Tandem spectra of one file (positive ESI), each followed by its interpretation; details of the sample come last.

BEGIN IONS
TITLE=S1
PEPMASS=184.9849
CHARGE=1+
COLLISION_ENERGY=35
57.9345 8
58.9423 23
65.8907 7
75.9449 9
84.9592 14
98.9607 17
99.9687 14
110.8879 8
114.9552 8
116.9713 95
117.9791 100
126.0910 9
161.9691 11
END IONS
Reads as inorganic or metal-containing ion. RT = 748 s

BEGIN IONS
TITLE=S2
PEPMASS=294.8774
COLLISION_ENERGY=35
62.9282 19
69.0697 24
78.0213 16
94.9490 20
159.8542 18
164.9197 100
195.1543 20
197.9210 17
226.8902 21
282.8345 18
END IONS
Reads as inorganic or metal-containing ion. RT = 748 s

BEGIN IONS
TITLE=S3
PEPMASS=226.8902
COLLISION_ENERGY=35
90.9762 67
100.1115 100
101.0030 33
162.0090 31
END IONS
Reads as inorganic or metal-containing ion. This scan alone may not settle the call. The spectrum may be mixed. RT = 748 s

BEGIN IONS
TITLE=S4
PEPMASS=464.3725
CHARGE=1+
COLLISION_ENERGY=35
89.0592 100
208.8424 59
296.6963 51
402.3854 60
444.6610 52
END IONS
Tentative composition C28H50NO4+. This scan alone may not settle the call. Much of the strong signal is not assigned to this ion. RT = 750 s

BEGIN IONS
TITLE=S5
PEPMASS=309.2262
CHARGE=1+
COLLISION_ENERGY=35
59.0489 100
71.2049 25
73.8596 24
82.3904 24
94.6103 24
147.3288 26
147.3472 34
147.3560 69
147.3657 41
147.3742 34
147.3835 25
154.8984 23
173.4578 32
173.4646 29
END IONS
Tentative composition C15H33O6+. This scan alone may not settle the call. Much of the strong signal is not assigned to this ion. RT = 751 s

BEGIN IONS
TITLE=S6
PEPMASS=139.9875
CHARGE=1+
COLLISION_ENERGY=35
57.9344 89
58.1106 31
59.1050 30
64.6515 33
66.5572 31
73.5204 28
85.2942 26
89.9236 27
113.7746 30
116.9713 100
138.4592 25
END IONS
Reads as inorganic or metal-containing ion. This scan alone may not settle the call. RT = 751 s

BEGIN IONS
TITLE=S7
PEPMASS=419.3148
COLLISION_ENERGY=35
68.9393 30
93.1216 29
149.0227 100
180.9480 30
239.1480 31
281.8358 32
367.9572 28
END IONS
Composition C26H43O4+; not identified further. This scan alone may not settle the call. Much of the strong signal is not assigned to this ion. RT = 751 s

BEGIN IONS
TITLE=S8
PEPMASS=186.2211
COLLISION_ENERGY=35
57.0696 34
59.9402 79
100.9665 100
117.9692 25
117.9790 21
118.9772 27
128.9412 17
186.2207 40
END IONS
Composition C12H28N+; not identified further. This scan alone may not settle the call. Much of the strong signal is not assigned to this ion. RT = 752 s

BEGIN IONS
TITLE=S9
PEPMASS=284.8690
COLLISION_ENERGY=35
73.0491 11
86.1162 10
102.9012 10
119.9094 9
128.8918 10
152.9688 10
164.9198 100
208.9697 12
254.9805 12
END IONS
Reads as inorganic or metal-containing ion. RT = 752 s

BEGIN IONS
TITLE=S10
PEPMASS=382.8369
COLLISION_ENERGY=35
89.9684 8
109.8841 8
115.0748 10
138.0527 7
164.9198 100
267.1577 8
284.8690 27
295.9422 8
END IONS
Reads as inorganic or metal-containing ion. This scan alone may not settle the call. RT = 753 s

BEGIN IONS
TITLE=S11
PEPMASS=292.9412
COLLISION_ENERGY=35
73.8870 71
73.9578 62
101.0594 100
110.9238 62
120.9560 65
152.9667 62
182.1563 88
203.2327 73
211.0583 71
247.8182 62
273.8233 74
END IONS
Reads as inorganic or metal-containing ion. RT = 755 s

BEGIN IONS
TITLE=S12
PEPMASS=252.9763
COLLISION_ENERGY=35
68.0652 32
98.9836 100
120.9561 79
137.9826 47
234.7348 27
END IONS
Reads as inorganic or metal-containing ion. RT = 756 s

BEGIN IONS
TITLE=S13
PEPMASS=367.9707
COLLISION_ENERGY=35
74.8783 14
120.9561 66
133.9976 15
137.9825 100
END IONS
Reads as inorganic or metal-containing ion. RT = 757 s

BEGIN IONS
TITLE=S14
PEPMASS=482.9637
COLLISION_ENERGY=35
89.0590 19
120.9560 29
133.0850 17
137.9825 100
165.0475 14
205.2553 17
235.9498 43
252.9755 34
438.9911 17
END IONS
Reads as inorganic or metal-containing ion. RT = 757 s

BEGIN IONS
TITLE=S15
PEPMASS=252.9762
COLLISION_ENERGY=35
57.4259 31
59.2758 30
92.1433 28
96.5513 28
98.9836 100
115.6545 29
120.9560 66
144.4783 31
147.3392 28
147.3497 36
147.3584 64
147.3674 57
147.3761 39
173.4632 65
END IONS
Reads as inorganic or metal-containing ion. This scan alone may not settle the call. RT = 759 s

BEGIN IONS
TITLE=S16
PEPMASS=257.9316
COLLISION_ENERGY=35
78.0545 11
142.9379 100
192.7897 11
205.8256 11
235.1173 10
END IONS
Reads as inorganic or metal-containing ion. RT = 760 s

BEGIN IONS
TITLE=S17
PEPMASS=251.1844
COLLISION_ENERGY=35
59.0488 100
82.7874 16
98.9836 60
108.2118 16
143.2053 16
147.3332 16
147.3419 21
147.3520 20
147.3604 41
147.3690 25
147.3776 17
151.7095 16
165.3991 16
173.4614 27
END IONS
Tentative composition C12H27O5+. Much of the strong signal is not assigned to this ion. RT = 761 s

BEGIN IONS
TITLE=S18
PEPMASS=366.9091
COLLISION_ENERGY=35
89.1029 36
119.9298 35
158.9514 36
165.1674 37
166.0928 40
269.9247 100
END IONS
Reads as inorganic or metal-containing ion. This scan alone may not settle the call. RT = 762 s

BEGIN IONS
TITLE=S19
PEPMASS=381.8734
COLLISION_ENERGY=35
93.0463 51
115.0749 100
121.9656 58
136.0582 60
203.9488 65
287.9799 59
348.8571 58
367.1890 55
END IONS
Reads as inorganic or metal-containing ion. This scan alone may not settle the call. RT = 762 s

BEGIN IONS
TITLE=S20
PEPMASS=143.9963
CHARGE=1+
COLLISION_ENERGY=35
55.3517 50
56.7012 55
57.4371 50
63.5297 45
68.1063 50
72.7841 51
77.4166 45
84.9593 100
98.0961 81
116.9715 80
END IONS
Reads as inorganic or metal-containing ion. This scan alone may not settle the call. RT = 763 s

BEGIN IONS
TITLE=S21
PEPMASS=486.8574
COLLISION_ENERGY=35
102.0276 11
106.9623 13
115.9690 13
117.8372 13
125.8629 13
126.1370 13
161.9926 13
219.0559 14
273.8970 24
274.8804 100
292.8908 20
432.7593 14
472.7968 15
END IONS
Reads as inorganic or metal-containing ion. RT = 763 s

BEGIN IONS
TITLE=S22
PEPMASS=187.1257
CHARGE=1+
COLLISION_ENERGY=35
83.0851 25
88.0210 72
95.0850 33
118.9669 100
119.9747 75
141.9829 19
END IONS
Composition C9H19N2S+; not identified further. This scan alone may not settle the call. Much of the strong signal is not assigned to this ion. RT = 763 s

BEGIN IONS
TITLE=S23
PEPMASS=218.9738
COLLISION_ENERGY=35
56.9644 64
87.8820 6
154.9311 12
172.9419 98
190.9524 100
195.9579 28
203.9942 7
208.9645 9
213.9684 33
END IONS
Reads as inorganic or metal-containing ion. RT = 765 s

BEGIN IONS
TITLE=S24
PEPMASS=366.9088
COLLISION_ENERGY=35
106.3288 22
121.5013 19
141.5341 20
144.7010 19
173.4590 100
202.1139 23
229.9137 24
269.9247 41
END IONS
Reads as inorganic or metal-containing ion. This scan alone may not settle the call. The spectrum may be mixed. RT = 765 s

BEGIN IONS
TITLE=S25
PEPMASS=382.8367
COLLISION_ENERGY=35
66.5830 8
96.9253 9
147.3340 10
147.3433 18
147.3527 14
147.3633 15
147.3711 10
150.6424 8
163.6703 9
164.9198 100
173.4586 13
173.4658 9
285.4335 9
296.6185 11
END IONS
Reads as inorganic or metal-containing ion. This scan alone may not settle the call. RT = 767 s

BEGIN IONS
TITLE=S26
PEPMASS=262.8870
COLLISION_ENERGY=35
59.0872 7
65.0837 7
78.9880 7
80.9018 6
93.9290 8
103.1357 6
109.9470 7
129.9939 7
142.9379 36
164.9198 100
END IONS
Reads as inorganic or metal-containing ion. This scan alone may not settle the call. RT = 768 s

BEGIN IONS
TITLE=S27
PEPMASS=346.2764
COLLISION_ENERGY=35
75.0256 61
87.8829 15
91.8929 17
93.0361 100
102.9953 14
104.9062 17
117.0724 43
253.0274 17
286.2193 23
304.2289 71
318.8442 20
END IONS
Precursor loses C3H6 to 304.2289. Tentative formulas, best first: C19H40NO2S+ (53% of fragment height). RT = 768 s

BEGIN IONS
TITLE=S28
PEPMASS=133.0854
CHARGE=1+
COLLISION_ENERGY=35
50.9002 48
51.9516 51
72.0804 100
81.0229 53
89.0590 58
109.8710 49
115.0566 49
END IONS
C6H13O3+; most likely C6H12O3 as [M+H]+. No structure assigned. Much of the strong signal is not assigned to this ion. RT = 770 s

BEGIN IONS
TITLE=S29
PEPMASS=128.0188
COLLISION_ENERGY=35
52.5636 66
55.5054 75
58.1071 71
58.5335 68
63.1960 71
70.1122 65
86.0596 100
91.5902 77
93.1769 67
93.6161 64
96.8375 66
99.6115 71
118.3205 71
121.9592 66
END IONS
Reads as magnesium adduct ion (MgC3H6NO3+). This scan alone may not settle the call. RT = 773 s

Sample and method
Sample origin: Homo sapiens
Mass spectrometer: Obitrap ID-X Tribrid
Method: HILIC, positive ESI, metabolomics
Decomposition stage: Fresh
Material: tibial bone
Time: 2-10 days (fresh, pre-placement)
Clinical group: deceased body donor
Study: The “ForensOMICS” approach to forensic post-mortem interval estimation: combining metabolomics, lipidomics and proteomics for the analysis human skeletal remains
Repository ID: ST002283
